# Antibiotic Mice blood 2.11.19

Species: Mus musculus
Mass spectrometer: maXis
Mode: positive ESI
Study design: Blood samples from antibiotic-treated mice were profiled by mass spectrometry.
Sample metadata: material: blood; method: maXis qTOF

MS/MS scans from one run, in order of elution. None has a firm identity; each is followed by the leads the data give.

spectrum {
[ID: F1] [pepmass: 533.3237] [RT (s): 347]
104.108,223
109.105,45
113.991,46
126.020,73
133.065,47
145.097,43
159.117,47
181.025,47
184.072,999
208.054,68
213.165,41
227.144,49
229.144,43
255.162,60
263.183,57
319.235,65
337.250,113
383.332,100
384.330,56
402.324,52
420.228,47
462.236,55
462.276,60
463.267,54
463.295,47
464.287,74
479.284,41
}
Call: By mass alone: 104.108 C5H14NO+. Possible markers: 104.108 (choline). Candidate ion formulas, none certain: C26H49N2O7S+ 0.09.

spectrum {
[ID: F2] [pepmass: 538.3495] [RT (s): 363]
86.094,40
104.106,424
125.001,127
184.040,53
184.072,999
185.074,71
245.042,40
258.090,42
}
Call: Probably LPC 18:1;O, C26H52NO8P, as [M+H]+.
Assigned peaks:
104.106 = C5H14NO+

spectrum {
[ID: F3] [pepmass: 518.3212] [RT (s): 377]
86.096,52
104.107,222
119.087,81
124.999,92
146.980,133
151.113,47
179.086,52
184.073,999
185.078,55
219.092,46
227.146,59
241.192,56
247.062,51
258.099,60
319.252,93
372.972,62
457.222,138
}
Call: Probably LPC 18:3, C26H48NO7P, as [M+H]+.
Assigned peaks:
124.999 = C2H6O4P+
104.107 = C5H14NO+
86.096 = C5H12N+

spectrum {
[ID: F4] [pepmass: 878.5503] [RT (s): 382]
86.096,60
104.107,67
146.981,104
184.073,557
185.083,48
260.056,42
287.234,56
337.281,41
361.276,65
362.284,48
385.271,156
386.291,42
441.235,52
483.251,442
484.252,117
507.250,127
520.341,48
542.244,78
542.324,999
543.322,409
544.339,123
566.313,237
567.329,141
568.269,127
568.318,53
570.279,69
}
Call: By mass alone: 104.107 C5H14NO+, 86.096 C5H12N+.

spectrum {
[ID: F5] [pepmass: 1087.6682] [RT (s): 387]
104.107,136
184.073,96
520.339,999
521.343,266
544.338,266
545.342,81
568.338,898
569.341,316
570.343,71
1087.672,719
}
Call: Tentative composition C56H101N2O14P2+. This ion alone may not settle the call. Some main peaks are unassigned, so the spectrum may be mixed.

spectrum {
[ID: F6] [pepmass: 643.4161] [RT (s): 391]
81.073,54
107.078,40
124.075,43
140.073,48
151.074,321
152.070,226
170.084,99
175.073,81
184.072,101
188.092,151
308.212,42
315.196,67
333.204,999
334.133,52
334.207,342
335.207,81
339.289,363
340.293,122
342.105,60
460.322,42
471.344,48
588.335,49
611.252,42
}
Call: Tentative composition C36H60NaO8+. A better scan would help confirm this.
Assigned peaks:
339.289 = C21H39O3+
315.196 = C20H27O3+
175.073 = C9H12NaO2+
151.074 = C9H11O2+

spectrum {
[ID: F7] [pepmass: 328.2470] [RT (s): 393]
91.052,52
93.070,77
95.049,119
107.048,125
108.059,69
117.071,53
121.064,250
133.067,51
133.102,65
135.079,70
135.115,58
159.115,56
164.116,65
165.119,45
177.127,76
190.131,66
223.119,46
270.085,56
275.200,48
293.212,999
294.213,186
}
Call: Tentative composition C18H34NO4+.
Assigned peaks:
293.212 = C18H29O3+ (loss of H2O + NH3)
275.200 = C18H27O2+ (loss of 2 H2O + NH3)
177.127 = C12H17O+ (loss of C6H17NO3)
133.102 = C10H13+ (loss of C8H21NO4)
121.064 = C8H9O+
107.048 = C7H7O+
95.049 = C6H7O+
93.070 = C7H9+

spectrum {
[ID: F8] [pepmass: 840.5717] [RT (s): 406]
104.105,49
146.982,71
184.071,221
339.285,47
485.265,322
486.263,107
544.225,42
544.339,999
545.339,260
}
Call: Tentative composition C46H83NO10P+. A better scan would help confirm this.
Assigned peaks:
544.339 = C28H51NO7P+
485.265 = C25H42O7P+

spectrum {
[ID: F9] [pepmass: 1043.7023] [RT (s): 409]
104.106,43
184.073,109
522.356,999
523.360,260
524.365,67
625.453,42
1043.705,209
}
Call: Composition C52H105N2O14P2+; not identified further. Some main peaks are unassigned, so the spectrum may be mixed.

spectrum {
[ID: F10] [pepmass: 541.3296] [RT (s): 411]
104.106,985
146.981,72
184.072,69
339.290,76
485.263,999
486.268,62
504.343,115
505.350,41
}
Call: Mass differences fit C4H8 to 485.263. By mass alone: 104.106 C5H14NO+. Possible markers: 104.106 (choline).

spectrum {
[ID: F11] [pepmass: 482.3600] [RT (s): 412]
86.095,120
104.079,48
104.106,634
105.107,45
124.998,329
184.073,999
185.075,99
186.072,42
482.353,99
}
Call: Probably LPC O-16:0, C24H52NO6P, as [M+H]+.
Assigned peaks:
104.106 = C5H14NO+
86.095 = C5H12N+

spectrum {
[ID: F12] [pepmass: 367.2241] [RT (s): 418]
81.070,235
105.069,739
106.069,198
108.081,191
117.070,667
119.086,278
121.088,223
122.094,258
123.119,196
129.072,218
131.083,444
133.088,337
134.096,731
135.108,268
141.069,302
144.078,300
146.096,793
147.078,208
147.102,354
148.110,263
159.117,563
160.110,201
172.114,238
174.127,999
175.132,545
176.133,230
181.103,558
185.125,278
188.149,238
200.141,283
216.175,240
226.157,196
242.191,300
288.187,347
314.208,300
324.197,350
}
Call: By mass alone: 174.127 C12H16N+, 159.117 C12H15+, 146.096 C10H12N+, 141.069 C11H9+, 134.096 C9H12N+, 117.070 C9H9+, 108.081 C7H10N+, 105.069 C8H9+, 81.070 C6H9+.

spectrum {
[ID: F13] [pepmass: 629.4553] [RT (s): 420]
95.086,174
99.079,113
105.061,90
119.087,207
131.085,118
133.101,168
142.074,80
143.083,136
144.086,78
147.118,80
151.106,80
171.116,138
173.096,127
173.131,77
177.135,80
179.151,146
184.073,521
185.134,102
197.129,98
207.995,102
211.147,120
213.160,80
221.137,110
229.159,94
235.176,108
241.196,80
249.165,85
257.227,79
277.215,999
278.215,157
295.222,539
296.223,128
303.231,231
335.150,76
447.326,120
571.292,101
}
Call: By mass alone: 173.131 C13H17+, 171.116 C13H15+, 151.106 C5H15N2O3+, 133.101 C10H13+, 131.085 C10H11+, 95.086 C7H11+.

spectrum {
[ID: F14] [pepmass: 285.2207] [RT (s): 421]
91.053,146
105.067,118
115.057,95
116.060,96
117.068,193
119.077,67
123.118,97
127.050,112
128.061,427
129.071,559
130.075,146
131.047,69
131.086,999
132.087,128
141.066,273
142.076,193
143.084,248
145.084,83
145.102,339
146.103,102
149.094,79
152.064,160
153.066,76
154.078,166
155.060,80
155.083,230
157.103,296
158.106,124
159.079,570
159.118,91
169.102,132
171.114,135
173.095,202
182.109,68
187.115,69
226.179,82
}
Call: Composition C20H29O+; not identified further.

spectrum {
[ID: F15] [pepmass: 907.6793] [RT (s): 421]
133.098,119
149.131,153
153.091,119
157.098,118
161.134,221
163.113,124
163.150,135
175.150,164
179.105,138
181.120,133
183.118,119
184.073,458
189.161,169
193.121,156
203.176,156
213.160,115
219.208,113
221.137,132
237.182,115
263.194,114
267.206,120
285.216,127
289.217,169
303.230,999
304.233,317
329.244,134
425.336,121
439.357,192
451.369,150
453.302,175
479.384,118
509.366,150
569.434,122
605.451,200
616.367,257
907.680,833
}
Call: By mass alone: 153.091 C9H13O2+.
